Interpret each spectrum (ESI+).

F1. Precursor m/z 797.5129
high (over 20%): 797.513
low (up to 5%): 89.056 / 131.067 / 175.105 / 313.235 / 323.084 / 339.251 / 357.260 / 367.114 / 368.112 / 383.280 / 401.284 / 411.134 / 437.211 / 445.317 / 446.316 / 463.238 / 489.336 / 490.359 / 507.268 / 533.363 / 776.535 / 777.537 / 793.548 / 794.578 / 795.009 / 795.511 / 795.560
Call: Tentative composition C45H75NaO8P+. Another ion of the same compound would help confirm this. RT 357 s.

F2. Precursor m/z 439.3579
high (over 20%): 439.357 [C30H47O2+ precursor]
low (up to 5%): 135.113 / 137.128 / 151.106 / 189.166 / 191.175 / 205.156 [C14H21O+] / 207.169 / 233.155 [C15H21O2+] / 233.190 [C16H25O+] / 234.151 / 271.242 [C20H31+] / 287.232 / 301.216 [C20H29O2+] / 421.345 [C30H45O+ loss of H2O] / 422.349
Call: Tentative composition C30H47O2+. RT 352 s.
Chance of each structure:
  Soyasapogenol E, CC1(C)CC(=O)C2(C)CCC3(C)C(=CCC4C5(C)CCC(O)C(C)(CO)C5CCC43C)C2C1 as [M+H-H2O]+ 0.05
  CC1(C)CCC23CCC4(C)C5(C)CCC6C(C)(C)C(=O)CCC6(C)C5C=CC4(OC2)C3C1 as [M+H]+ 0.03
  Momordicinin, CC1CCC23CCC4(C)C5(C)CCC6C(C)(C)C(=O)CCC6(C)C5C=CC4(OC2)C3C1C as [M+H]+ 0.03
  something else 0.89

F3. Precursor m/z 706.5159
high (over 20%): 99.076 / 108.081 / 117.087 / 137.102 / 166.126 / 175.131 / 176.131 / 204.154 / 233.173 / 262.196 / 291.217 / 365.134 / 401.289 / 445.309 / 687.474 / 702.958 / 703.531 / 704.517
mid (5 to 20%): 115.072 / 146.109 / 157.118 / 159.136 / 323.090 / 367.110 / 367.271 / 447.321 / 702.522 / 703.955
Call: Tentative composition C41H73NO6P+. Another ion of the same compound would help confirm this. RT 353 s.

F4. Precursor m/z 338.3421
high (over 20%): 338.342 [C22H44NO+ precursor]
mid (5 to 20%): 303.305 [C22H39+ loss of H2O + NH3] / 321.316 [C22H41O+ loss of NH3]
low (up to 5%): 81.064 / 95.080 / 97.097 / 109.096 / 111.113 / 114.087 / 121.098 / 125.129 / 128.105 [C7H14NO+] / 135.120 / 139.106 / 142.119 / 149.132 [C11H17+] / 156.138 [C9H18NO+] / 170.148 / 184.169 [C11H22NO+] / 212.202 [C13H26NO+] / 226.212 / 240.233 [C15H30NO+ loss of C7H14] / 254.248 [C16H32NO+ loss of C6H12] / 268.262 [C17H34NO+ loss of C5H10] / 282.277 [C18H36NO+ loss of C4H8] / 296.297 [C19H38NO+ loss of C3H6] / 304.308 / 322.316
Call: Ion C22H44NO+, likely [M+H]+ of C22H43NO; structure open. This scan alone may not settle the call. RT 356 s.

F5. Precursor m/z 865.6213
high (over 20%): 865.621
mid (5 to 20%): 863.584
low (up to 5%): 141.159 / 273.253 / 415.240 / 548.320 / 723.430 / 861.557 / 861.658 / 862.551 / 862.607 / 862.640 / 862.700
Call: Tentative composition C44H90NaO14+. Another ion of the same compound would help confirm this. RT 357 s.

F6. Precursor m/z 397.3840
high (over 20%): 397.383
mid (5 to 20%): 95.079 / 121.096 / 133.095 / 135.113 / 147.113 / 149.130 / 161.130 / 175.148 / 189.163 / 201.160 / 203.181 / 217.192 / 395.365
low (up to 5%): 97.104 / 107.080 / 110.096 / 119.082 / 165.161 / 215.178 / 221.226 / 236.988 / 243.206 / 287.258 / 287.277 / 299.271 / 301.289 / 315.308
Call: Tentative composition C29H49+. This scan alone may not settle the call. RT 356 s.

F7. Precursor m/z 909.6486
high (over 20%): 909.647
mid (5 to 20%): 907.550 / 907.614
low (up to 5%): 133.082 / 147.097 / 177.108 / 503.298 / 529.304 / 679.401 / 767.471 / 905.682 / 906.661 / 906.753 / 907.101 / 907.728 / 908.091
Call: Tentative composition C46H94NaO15+. Another ion of the same compound would help confirm this. RT 357 s.

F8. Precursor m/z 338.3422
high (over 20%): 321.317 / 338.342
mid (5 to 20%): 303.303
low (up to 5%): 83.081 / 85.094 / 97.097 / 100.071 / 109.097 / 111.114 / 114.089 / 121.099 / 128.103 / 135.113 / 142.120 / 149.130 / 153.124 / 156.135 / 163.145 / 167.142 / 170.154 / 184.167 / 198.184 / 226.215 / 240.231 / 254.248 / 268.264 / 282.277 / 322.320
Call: Ion formula C22H44NO+; adduct and structure open. This scan alone may not settle the call. RT 355 s.

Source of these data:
Organism or sample type: Homo sapiens
MS platform: maXis
Study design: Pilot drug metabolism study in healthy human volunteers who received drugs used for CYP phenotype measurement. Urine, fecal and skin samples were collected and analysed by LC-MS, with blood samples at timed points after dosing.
Material: skin
Clinical group: healthy
Study: DrugMetabolism
MassIVE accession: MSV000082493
